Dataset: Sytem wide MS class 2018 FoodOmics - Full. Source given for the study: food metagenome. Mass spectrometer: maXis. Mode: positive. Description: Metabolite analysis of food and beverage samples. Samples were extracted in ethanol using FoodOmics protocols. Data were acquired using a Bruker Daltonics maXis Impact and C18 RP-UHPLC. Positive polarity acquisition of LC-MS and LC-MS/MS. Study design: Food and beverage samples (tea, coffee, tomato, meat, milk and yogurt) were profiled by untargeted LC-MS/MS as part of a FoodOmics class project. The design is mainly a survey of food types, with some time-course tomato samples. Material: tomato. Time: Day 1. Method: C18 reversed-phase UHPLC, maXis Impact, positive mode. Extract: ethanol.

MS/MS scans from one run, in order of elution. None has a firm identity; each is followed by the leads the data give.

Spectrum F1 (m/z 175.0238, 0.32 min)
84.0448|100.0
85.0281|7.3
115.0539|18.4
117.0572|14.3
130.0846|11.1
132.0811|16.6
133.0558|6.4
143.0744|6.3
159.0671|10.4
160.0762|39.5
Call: The ion is C6H7O6+. This ion alone may not settle the call. Much of the strong signal is not assigned to this ion.

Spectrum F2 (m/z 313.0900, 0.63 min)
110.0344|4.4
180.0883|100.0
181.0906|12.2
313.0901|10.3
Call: Ion formula probably C12H18NaO8+. This ion alone may not settle the call. Much of the strong signal is not assigned to this ion.

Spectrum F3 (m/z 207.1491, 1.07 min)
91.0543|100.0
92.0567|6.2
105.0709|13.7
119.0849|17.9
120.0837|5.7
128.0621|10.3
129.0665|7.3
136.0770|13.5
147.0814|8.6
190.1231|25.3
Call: Likely formula C12H18N2O ([M+H]+, ion C12H19N2O+). Likely class: Benzene and substituted derivatives. A better scan would help confirm this. Estimated probability 0.93.
Candidates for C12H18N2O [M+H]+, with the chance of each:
- N-(4-aminobutyl)-2-phenylacetamide, NCCCCNC(=O)Cc1ccccc1 (in silico), p=0.19
- not listed, p=0.81
Peak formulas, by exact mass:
- 190.1231 C12H16NO+ loss of NH3
- 128.0621 C10H8+•
- 119.0849 C9H11+ loss of C3H8N2O
- 91.0543 C7H7+

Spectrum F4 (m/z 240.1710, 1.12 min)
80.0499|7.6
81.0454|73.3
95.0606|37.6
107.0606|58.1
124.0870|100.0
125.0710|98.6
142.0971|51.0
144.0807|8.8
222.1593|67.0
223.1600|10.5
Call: [M+H]+ of C12H21N3O2, probably CCCCCC(=O)NC(CO)Cc1cnc[nH]1. Likely class: Fatty Acyls. Estimated probability 0.72.
Candidates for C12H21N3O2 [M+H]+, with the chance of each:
- CCCCCC(=O)NC(CO)Cc1cnc[nH]1, p=0.72
- not listed, p=0.28
Peak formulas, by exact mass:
- 222.1593 C12H20N3O+ loss of H2O
- 144.0807 C10H10N+ loss of C2H12N2O2
- 142.0971 C6H12N3O+ (piece *NC(CO)Cc1cnc[nH]1)
- 125.0710 C6H9N2O+ (piece *C(CO)Cc1cnc[nH]1)
- 124.0870 C6H10N3+
- 107.0606 C6H7N2+
- 95.0606 C5H7N2+
- 81.0454 C4H5N2+ (piece *Cc1cnc[nH]1)
- 80.0499 C5H6N+

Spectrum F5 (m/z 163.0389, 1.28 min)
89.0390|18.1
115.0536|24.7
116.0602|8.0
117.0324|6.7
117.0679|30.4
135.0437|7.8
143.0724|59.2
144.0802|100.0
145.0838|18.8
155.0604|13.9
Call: Ion formula probably C9H7O3+. Much of the strong signal is not assigned to this ion.

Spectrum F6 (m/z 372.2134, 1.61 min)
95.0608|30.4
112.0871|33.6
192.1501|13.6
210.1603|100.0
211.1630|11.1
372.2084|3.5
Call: Likely formula C17H29N3O6 ([M+H]+, ion C17H30N3O6+). Estimated probability 0.80.
Candidates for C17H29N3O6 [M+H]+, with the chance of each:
- CCCCCC(=O)NCCc1cncn1C1OC(CO)C(O)C(O)C1O (in silico), p=0.13
- not listed, p=0.87
Peak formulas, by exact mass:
- 372.2084 precursor
- 210.1603 C11H20N3O+
- 192.1501 C11H18N3+
- 112.0871 C5H10N3+
- 95.0608 C5H7N2+

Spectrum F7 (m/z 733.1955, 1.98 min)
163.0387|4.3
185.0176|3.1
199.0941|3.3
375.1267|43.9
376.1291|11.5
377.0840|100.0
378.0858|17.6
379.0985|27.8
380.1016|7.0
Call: Likely formula C32H38O18 ([M+Na]+, ion C32H38NaO18+). Estimated probability 0.70.
Peak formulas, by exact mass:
- 379.0985 C16H20NaO9+
- 377.0840 C16H18NaO9+
- 375.1267 C14H24NaO10+
- 163.0387 C9H7O3+

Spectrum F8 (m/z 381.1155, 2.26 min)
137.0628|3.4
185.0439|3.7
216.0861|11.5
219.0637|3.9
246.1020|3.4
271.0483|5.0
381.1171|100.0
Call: Ion formula probably C16H22NaO9+. A better scan would help confirm this.

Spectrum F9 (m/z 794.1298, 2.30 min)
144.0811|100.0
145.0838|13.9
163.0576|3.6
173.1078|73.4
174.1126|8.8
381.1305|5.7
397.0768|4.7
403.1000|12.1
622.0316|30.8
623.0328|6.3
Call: Small ions: 173.1078 C11H13N2+, 144.0811 C10H10N+. No formula scored well. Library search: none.

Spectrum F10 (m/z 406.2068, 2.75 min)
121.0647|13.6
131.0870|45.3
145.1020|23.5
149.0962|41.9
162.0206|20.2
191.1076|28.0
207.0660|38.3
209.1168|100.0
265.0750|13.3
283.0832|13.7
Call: Likely formula C18H28O9 ([M+NH4]+, ion C18H32NO9+). A better scan would help confirm this. Estimated probability 0.90.
Candidates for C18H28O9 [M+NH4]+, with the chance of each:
- CC=CC(CC1C(=O)CCC1CC(=O)O)OC1OC(CO)C(O)C(O)C1O, p=0.05
- O=C(O)CC1CCC(=O)C1CCC=CCOC1OC(CO)C(O)C(O)C1O, p=0.05
- beta-Glucopyranosyl-11-hydroxyjasmonic acid, CC(C=CCC1C(=O)CCC1CC(=O)O)OC1OC(CO)C(O)C(O)C1O, p=0.03
- O=C(O)CC1CCC(=O)C1CC=CCCOC1C(CO)OC(O)C(O)C1O, p=0.03
- not listed, p=0.84
Peak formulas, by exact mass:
- 209.1168 C12H17O3+
- 207.0660 C11H11O4+
- 149.0962 C10H13O+
- 145.1020 C11H13+
- 121.0647 C8H9O+

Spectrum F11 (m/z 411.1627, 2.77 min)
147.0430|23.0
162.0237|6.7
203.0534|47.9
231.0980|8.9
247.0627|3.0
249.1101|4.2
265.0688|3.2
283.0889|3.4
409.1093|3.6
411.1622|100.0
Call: Likely formula C18H28O9 ([M+Na]+, ion C18H28NaO9+). Estimated probability 0.85.
Peak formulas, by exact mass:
- 411.1622 precursor
- 265.0688 C11H14NaO6+
- 249.1101 C12H18NaO4+
- 231.0980 C12H16NaO3+
- 203.0534 C6H12NaO6+
- 147.0430 C9H7O2+

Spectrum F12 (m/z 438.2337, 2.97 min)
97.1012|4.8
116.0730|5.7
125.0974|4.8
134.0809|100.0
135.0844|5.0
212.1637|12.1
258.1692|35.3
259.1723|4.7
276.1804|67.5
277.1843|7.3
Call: Ion formula probably C19H36NO10+. Likely class: Fatty Acyls. Estimated probability 0.82.
Peak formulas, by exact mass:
- 276.1804 C13H26NO5+
- 258.1692 C13H24NO4+
- 212.1637 C12H22NO2+
- 134.0809 C5H12NO3+
- 97.1012 C7H13+

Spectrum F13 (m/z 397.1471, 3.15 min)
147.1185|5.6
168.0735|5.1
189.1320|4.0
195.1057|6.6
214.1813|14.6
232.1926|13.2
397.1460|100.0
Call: The ion is C17H26NaO9+. This ion alone may not settle the call.

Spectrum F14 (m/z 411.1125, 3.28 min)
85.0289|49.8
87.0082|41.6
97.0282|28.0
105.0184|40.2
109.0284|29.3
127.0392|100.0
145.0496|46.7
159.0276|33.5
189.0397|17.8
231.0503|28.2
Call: Ion formula probably C15H23O13+. Estimated probability 0.80.
Candidates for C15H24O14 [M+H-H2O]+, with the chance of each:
- O=C(O)CC(=O)OCC1OC(OC2C(CO)OC(O)C(O)C2O)C(O)C(O)C1O (in silico), p=0.11
- O=C(O)CC(=O)OCC1OC(OCC2OC(O)C(O)C(O)C2O)C(O)C(O)C1O (in silico), p=0.06
- not listed, p=0.83
Peak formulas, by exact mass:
- 231.0503 C9H11O7+
- 189.0397 C7H9O6+
- 145.0496 C6H9O4+
- 127.0392 C6H7O3+
- 109.0284 C6H5O2+
- 105.0184 C3H5O4+
- 97.0282 C5H5O2+
- 87.0082 C3H3O3+
- 85.0289 C4H5O2+

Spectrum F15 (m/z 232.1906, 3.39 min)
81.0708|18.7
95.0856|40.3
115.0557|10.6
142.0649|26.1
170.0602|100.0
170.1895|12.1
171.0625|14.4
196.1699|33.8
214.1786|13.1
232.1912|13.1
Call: Ion formula probably C12H26NO3+. This spectrum alone may not be enough to confirm it.
